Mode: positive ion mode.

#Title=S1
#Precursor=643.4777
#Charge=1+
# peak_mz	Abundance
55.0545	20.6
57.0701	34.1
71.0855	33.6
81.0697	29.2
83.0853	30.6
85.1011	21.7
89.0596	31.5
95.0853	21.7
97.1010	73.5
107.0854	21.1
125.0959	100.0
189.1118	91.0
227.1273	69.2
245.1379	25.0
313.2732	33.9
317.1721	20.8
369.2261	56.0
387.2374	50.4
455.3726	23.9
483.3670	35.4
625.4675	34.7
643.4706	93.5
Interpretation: Precursor loses H2O to 625.4675. Tentative formulas, best first: C36H67O9+ 0.79. The first would be C36H66O9 as [M+H]+. Assuming C36H67O9+: fragments: 625.4675 C36H65O8+, 483.3670 C28H51O6+, 455.3726 C27H51O5+, 387.2374 C20H35O7+, 369.2261 C20H33O6+, 313.2732 C19H37O3+, 245.1379 C12H21O5+, 227.1273 C12H19O4+, 189.1118 C9H17O4+, 125.0959 C8H13O+, 107.0854 C8H11+, 97.1010 C7H13+, 95.0853 C7H11+, 85.1011 C6H13+, 83.0853 C6H11+, 81.0697 C6H9+, 71.0855 C5H11+, 57.0701 C4H9+, 55.0545 C4H7+. tR 9.1 min.

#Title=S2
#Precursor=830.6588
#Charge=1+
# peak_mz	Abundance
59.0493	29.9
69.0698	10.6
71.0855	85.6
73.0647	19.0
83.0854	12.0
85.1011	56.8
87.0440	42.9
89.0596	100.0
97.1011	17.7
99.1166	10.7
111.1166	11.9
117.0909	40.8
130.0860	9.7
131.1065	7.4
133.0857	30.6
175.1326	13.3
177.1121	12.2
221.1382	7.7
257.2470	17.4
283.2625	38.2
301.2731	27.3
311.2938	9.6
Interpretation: Ion formula probably C43H92NO13+. Estimated probability 0.61. tR 9.0 min.
Peak formulas, by exact mass: m/z 59.0493 C3H7O+; m/z 69.0698 C5H9+; m/z 71.0855 C5H11+; m/z 73.0647 C4H9O+; m/z 83.0854 C6H11+; m/z 85.1011 C6H13+; m/z 87.0440 C4H7O2+; m/z 89.0596 C4H9O2+; m/z 97.1011 C7H13+; m/z 99.1166 C7H15+; m/z 111.1166 C8H15+; m/z 117.0909 C6H13O2+; m/z 131.1065 C7H15O2+; m/z 133.0857 C6H13O3+; m/z 175.1326 C9H19O3+; m/z 177.1121 C8H17O4+; m/z 221.1382 C10H21O5+; m/z 257.2470 C16H33O2+; m/z 283.2625 C18H35O2+; m/z 301.2731 C18H37O3+; m/z 311.2938 C20H39O2+

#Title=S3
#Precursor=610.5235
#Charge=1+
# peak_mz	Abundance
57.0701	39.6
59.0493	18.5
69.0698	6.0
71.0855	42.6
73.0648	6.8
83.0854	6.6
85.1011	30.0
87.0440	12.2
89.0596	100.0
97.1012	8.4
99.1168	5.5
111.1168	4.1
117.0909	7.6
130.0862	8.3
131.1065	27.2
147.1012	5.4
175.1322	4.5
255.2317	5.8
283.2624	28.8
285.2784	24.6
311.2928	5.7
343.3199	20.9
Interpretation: Tentatively CCCCCCCCCCCCCCOCC(C)OCC(C)OCC(C)OCC(C)OCC(C)OCCOCCO or a related isomer (C33H68O8, [M+NH4]+). Likely class: Organooxygen compounds. Estimated probability 0.52. tR 9.4 min.
Peak formulas, by exact mass: m/z 57.0701 C4H9+; m/z 59.0493 C3H7O+; m/z 69.0698 C5H9+; m/z 71.0855 C5H11+; m/z 73.0648 C4H9O+; m/z 83.0854 C6H11+; m/z 85.1011 C6H13+; m/z 87.0440 C4H7O2+; m/z 97.1012 C7H13+; m/z 99.1168 C7H15+; m/z 111.1168 C8H15+; m/z 117.0909 C6H13O2+; m/z 131.1065 C7H15O2+; m/z 147.1012 C7H15O3+; m/z 175.1322 C9H19O3+; m/z 255.2317 C16H31O2+; m/z 283.2624 C18H35O2+; m/z 285.2784 C18H37O2+
Ranked candidates for C33H68O8 [M+NH4]+: CCCCCCCCCCCCCCCOCC(C)OCC(C)OCC(C)OCC(C)OCCOCCOCCO (0.20); CCCCCCCCCCCCCCOCC(C)OCC(C)OCC(C)OCC(C)OCC(C)OCCOCCO (0.11); not listed (0.69)

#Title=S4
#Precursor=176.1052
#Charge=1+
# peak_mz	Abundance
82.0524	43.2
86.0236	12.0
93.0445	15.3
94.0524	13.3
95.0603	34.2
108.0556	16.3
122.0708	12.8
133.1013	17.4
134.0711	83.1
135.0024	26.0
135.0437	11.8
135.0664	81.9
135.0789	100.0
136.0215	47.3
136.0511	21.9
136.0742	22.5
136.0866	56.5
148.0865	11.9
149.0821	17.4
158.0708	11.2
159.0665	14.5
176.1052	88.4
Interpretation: Small ions: 149.0821 C7H9N4+, 148.0865 C8H10N3+, 136.0866 C7H10N3+, 135.0664 C6H7N4+, 134.0711 C7H8N3+, 133.1013 C10H13+, 122.0708 C6H8N3+, 108.0556 C5H6N3+. tR 9.6 min.

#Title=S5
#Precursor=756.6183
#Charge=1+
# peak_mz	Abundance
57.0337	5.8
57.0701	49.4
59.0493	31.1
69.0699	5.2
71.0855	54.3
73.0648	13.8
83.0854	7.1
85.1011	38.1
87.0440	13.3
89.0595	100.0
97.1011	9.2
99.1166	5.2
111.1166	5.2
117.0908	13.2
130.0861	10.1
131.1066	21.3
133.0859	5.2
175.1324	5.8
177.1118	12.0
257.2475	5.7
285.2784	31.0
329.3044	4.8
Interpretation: Tentatively CCCCCCCCCCCCCCCOCC(C)OCC(C)OCC(C)OCC(C)OCC(C)OCCOCCOCCOCCOCCO or a related isomer (C40H82O11, [M+NH4]+). Likely class: Organooxygen compounds. Estimated probability 0.52. tR 9.5 min.
Peak formulas, by exact mass: m/z 57.0337 C3H5O+; m/z 57.0701 C4H9+; m/z 59.0493 C3H7O+; m/z 69.0699 C5H9+; m/z 71.0855 C5H11+; m/z 73.0648 C4H9O+; m/z 83.0854 C6H11+; m/z 85.1011 C6H13+; m/z 87.0440 C4H7O2+; m/z 97.1011 C7H13+; m/z 99.1166 C7H15+; m/z 111.1166 C8H15+; m/z 117.0908 C6H13O2+; m/z 131.1066 C7H15O2+; m/z 175.1324 C9H19O3+; m/z 257.2475 C16H33O2+; m/z 285.2784 C18H37O2+; m/z 329.3044 C20H41O3+

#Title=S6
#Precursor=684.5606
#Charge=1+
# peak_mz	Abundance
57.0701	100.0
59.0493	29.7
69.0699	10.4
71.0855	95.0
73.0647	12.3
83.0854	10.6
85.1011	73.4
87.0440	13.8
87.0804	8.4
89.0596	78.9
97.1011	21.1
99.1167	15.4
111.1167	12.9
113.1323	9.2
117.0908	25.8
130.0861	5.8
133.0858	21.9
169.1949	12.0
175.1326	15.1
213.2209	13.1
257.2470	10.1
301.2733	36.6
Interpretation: Ion C36H78NO10+, likely [M+NH4]+ of C36H74O10; structure open. Likely class: Organooxygen compounds. Estimated probability 0.96. tR 8.9 min.
Peak formulas, by exact mass: m/z 57.0701 C4H9+; m/z 59.0493 C3H7O+; m/z 69.0699 C5H9+; m/z 71.0855 C5H11+; m/z 73.0647 C4H9O+; m/z 83.0854 C6H11+; m/z 85.1011 C6H13+; m/z 87.0440 C4H7O2+; m/z 87.0804 C5H11O+; m/z 97.1011 C7H13+; m/z 99.1167 C7H15+; m/z 111.1167 C8H15+; m/z 113.1323 C8H17+; m/z 117.0908 C6H13O2+; m/z 169.1949 C12H25+; m/z 175.1326 C9H19O3+; m/z 213.2209 C14H29O+; m/z 257.2470 C16H33O2+; m/z 301.2733 C18H37O3+
Ranked candidates for C36H74O10 [M+NH4]+: CCCCCCCCCCCCOCC(C)OCC(C)OCC(C)OCC(C)OCC(C)OCC(C)OCCOCCOCCO (0.23); CCCCCCCCCCCCCCCCCCOCCOCCOCCOCCOCCOCCOCCOCCOCCO (0.06); CCCCCCCCCCCCCCOCC(C)OCC(C)OCC(C)OCC(C)OCCOCCOCCOCCOCCO (0.04); not listed (0.67)

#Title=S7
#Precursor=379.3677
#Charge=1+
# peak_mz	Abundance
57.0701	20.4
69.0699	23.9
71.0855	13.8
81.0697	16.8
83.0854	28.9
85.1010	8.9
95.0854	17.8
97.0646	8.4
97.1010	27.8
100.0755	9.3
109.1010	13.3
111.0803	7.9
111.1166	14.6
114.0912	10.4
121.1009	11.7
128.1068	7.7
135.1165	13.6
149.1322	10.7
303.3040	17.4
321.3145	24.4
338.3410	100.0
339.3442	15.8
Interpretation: Ion formula probably C24H47N2O+. This ion alone may not settle the call. Estimated probability 0.68. tR 9.3 min.
Peak formulas, by exact mass: m/z 57.0701 C4H9+; m/z 69.0699 C5H9+; m/z 71.0855 C5H11+; m/z 81.0697 C6H9+; m/z 83.0854 C6H11+; m/z 85.1010 C6H13+; m/z 95.0854 C7H11+; m/z 97.0646 C6H9O+; m/z 97.1010 C7H13+; m/z 100.0755 C5H10NO+; m/z 109.1010 C8H13+; m/z 111.0803 C7H11O+; m/z 111.1166 C8H15+; m/z 114.0912 C6H12NO+; m/z 121.1009 C9H13+; m/z 128.1068 C7H14NO+; m/z 135.1165 C10H15+; m/z 149.1322 C11H17+; m/z 303.3040 C22H39+ (C2H8N2O lost); m/z 321.3145 C22H41O+ (C2H6N2 lost); m/z 338.3410 C22H44NO+ (C2H3N lost)

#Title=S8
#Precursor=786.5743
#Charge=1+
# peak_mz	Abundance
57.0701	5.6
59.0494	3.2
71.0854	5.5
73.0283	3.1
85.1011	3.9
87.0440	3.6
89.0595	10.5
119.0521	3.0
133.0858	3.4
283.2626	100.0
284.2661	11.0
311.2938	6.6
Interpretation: Small ions: 89.0595 C4H9O2+, 71.0854 C5H11+, 57.0701 C4H9+. tR 9.0 min.

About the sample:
Source given for the study: built environment
Mass spectrometer: Q Exactive
Study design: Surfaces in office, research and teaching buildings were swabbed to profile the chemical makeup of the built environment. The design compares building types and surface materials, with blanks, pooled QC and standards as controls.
Sample: extract: 50% ethanol; setting: research building; material: plastic surface swab; surface location: elevator_DoorClose; method: C18 positive ESI Q Exactive Plus
Study: Environmental metabolome of science and office buildings
Tags: built environment
